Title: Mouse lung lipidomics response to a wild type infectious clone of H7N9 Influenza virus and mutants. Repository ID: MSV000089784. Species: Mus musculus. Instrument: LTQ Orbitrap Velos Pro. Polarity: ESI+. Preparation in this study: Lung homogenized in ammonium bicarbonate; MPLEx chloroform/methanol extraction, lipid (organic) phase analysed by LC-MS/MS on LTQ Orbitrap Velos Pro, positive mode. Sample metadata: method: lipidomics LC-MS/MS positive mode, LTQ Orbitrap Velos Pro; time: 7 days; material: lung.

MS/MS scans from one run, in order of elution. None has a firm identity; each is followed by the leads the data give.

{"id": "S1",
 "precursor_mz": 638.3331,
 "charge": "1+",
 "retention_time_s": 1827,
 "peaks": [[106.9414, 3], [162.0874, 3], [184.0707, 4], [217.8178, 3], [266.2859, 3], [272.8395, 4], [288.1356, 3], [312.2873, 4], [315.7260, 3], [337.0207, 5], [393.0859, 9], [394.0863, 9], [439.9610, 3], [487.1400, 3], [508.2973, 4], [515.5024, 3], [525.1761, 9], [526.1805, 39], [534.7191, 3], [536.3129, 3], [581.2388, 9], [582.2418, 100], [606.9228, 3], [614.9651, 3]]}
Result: Tentative composition C33H54NO7P2+. Another ion of the same compound would help confirm this. Much of the strong signal is not assigned to this ion.

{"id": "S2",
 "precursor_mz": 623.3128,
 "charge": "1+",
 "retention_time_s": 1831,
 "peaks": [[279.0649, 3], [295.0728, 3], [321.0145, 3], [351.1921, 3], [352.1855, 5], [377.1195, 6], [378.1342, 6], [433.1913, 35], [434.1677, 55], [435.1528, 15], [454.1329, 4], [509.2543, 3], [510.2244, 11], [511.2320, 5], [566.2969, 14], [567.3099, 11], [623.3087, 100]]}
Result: Tentative composition C33H51O7P2+. The selected precursor is its M+2 isotope peak.

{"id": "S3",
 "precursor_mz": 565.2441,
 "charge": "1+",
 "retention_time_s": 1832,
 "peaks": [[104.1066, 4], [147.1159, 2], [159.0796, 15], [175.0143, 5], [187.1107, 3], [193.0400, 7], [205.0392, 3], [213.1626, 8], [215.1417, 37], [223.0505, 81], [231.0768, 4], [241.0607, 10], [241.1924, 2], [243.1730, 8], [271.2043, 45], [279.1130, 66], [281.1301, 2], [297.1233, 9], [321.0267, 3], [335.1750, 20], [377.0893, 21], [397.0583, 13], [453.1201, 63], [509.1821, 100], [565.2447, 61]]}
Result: Tentative composition C29H43O7P2+. Confidence 0.58.
Annotated peaks: 565.2447 = C29H43O7P2+ precursor; 509.1821 = C25H35O7P2+ loss of C4H8; 453.1201 = C21H27O7P2+ loss of C8H16; 397.0583 = C17H19O7P2+ loss of C12H24; 377.0893 = C15H23O7P2+ loss of C14H20; 335.1750 = C19H28O3P+; 297.1233 = C15H22O4P+; 279.1130 = C15H20O3P+; 271.2043 = C19H27O+; 243.1730 = C17H23O+; 241.0607 = C11H14O4P+; 223.0505 = C11H12O3P+; 215.1417 = C15H19O+; 213.1626 = C16H21+; 175.0143 = C6H8O4P+; 159.0796 = C11H11O+

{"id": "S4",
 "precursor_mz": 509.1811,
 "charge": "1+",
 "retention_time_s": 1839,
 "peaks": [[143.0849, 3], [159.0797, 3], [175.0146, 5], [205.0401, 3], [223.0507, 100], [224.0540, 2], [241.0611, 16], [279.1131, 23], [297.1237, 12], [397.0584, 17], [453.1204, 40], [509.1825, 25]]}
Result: Likely metal adduct ion. Confidence 0.66.

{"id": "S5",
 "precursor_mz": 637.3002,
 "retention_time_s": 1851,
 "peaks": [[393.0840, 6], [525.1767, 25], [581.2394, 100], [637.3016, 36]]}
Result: Candidate ion formulas, none certain: C29H49O15+ (score 0.41, explains 100%); C27H50NaO15+ (score 0.09, explains 100%). Mass differences fit C4H8 to 581.2394.

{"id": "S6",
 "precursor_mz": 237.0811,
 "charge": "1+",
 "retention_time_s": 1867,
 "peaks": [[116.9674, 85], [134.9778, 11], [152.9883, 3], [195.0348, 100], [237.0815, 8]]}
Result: Reads as calcium adduct ion (CaC8H21O3S+). Confidence 0.93.

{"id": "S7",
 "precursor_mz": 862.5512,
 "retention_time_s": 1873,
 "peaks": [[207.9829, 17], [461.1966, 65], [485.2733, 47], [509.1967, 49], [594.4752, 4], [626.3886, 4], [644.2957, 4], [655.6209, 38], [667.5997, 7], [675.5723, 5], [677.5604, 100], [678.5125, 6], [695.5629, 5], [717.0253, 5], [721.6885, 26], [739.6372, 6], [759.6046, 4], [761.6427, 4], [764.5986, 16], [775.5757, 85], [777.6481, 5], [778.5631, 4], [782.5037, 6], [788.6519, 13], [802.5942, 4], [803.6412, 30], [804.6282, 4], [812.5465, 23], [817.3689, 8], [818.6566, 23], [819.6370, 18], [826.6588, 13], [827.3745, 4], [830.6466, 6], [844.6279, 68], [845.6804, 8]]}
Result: The ion is C46H82NNaO10P+. A better scan would help confirm this.

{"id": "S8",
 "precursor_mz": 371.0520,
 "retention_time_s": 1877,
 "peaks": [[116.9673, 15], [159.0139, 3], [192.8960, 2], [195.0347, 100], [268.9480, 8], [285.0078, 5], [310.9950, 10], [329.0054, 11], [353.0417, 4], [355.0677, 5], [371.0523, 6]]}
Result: Likely metal adduct ion. A better scan would help confirm this. Confidence 0.76.
